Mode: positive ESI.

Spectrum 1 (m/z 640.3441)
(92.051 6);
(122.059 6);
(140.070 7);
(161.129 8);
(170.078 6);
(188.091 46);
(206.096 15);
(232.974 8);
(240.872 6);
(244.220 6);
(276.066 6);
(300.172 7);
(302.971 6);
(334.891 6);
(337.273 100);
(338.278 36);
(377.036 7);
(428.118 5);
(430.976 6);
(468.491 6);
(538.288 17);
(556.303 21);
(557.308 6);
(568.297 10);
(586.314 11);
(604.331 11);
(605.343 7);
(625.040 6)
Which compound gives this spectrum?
[M+H]+ of C29H54NO12P; a weak lead is CCCCCC=CCC=CCCCCCCCC(=O)OCC(O)COP(=O)(O)OCCNCC1(O)OCC(O)C(O)C1O or something close to it. Likely class: Glycerophospholipids. Estimated probability 0.51. Retention 6.2 min.
Chance of each structure for C29H54NO12P [M+H]+: CCCCCC=CCC=CCCCCCCCC(=O)OCC(O)COP(=O)(O)OCCNCC1(O)OCC(O)C(O)C1O 0.44 | CCCCCC=CCC=CCCCCCCCC(=O)OC(CO)COP(=O)(O)OCCNCC1(O)OCC(O)C(O)C1O 0.27 | Hexosyl LPE 18:2, CCCCCC=CCC=CCCCCCCCC(=O)OC(CO)COP(=O)(O)OCCNC1OC(CO)C(O)C(O)C1O 0.06 | none of these 0.23
Assigned peaks: 586.314 C29H49NO9P+ (loss of 3 H2O) | 556.303 C28H47NO8P+ (loss of CH8O4) | 337.273 C21H37O3+ | 300.172 C15H27NO3P+ | 276.066 C17H10NO3+ | 206.096 C15H12N+ | 188.091 C8H14NO4+ | 140.070 C7H10NO2+ | 122.059 C7H8NO+

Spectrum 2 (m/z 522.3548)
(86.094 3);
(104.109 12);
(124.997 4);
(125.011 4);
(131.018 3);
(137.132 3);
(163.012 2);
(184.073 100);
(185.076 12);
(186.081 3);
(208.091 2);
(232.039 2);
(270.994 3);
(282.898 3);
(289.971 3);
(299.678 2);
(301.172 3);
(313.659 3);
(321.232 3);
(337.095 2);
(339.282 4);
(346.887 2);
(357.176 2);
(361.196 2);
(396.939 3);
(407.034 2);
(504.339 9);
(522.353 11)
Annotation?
Composition C26H53NO7P+; not identified further. Likely class: Glycerophospholipids. This scan alone may not settle the call. Estimated probability 0.98. Retention 6.7 min.
Assigned peaks: 522.353 C26H53NO7P+ (precursor) | 184.073 C5H15NO4P+

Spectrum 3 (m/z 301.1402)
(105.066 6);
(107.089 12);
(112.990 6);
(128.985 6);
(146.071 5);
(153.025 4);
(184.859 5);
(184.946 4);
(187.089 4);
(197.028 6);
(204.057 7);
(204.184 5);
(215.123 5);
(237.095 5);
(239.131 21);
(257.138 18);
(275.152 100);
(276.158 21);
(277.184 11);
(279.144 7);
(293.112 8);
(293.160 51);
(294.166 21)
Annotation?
Composition C16H22NaO4+; not identified further. This ion alone may not settle the call. Some main peaks are unassigned, so the spectrum may be mixed. Retention 6.9 min.

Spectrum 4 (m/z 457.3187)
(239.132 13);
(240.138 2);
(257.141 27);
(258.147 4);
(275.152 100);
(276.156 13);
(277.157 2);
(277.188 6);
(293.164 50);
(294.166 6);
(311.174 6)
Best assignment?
Ranked ion formulas (unconfirmed): C24H46N2O4P+ 0.57. Top candidate: [M+H]+ of C24H45N2O4P. Under C24H46N2O4P+: assigned ions: 293.164 C12H26N2O4P+, 275.152 C12H24N2O3P+. Retention 6.9 min.

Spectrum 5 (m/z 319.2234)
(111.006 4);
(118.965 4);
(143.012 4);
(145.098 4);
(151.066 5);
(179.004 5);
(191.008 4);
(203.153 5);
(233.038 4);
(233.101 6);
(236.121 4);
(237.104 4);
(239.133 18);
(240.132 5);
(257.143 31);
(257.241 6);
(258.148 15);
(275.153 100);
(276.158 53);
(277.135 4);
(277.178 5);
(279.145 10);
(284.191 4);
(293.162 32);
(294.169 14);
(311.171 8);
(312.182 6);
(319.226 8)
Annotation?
Composition C18H32NaO3+; not identified further. This ion alone may not settle the call. Some main peaks are unassigned, so the spectrum may be mixed. Retention 7.0 min.

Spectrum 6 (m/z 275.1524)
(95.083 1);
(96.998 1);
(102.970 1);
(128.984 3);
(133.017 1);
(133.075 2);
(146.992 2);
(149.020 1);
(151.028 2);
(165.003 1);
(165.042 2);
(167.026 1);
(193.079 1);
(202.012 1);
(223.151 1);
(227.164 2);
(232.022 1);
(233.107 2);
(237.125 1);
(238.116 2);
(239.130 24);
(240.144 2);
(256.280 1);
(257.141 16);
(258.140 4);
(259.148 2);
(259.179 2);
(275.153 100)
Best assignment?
Losses from the precursor: H2O to 257.141, 2 H2O to 239.130. Ranked ion formulas (unconfirmed): C13H24ClN2O2+ 0.09. Retention 7.0 min.

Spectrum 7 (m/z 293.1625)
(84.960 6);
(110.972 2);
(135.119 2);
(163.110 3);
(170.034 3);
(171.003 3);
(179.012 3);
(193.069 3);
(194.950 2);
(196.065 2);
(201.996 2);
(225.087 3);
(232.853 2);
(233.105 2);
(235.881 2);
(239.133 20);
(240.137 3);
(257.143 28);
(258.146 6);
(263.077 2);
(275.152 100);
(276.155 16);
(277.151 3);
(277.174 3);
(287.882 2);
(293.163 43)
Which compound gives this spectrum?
Losses from the precursor: H2O to 275.152, 2 H2O to 257.143. Retention 7.0 min.

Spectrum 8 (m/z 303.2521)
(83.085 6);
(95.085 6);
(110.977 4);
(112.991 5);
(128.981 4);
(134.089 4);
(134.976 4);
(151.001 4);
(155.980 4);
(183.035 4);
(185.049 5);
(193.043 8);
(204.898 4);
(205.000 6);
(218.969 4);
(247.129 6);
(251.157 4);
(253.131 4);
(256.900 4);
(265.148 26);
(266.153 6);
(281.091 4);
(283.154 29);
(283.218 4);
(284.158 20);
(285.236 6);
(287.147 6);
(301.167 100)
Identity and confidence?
Tentative composition C17H35O4+. This scan alone may not settle the call. Some main peaks are unassigned, so the spectrum may be mixed. Retention 7.2 min.

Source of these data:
Source: Homo sapiens
Acquired on: maXis
Extract: methanol-water (4:1)
Method: positive ESI, C18 RP-UPLC, maXis Impact, 10 uL injection
Clinical group: healthy
Material: breast milk
Tags: breast milk, GNPS, SEED CMI
